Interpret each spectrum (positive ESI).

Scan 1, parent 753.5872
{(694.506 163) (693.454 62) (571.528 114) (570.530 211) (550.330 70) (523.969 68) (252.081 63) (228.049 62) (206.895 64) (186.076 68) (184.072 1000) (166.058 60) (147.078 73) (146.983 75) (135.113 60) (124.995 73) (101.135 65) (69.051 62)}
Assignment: Ion C43H82N2O6P+, likely [M+H]+ of C43H81N2O6P; structure open. RT = 13.3 min

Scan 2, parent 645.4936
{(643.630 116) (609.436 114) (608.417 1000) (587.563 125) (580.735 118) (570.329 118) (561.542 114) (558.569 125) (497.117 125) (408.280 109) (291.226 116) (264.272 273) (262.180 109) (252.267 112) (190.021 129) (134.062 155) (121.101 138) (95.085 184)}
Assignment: Small ions: 121.101 C9H13+, 95.085 C7H11+. RT = 11.8 min

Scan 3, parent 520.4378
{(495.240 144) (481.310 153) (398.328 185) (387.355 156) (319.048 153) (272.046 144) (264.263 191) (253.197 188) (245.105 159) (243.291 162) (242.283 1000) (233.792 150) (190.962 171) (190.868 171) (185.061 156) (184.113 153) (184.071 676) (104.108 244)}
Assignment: Small ions: 104.108 C5H14NO+. Possible markers: 104.108 (choline). Ranked ion formulas (unconfirmed): C29H62NO4S+, score 0.11. RT = 7.3 min

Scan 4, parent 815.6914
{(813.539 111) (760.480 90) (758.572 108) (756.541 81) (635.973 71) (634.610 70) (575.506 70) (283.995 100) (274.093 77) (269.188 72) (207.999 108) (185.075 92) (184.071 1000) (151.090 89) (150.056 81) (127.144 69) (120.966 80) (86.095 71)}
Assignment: Tentatively the lipid SM 42:1;O2 (C47H95N2O6P, [M+H]+). This scan alone may not settle the call. RT = 9.0 min

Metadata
Source given for the study: Homo sapiens
Acquired on: maXis
Preparation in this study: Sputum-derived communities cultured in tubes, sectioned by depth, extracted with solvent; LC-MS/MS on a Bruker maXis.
Run details: treatment: tobramycin; material: sputum culture section
Study: 3D WinCF Tubes
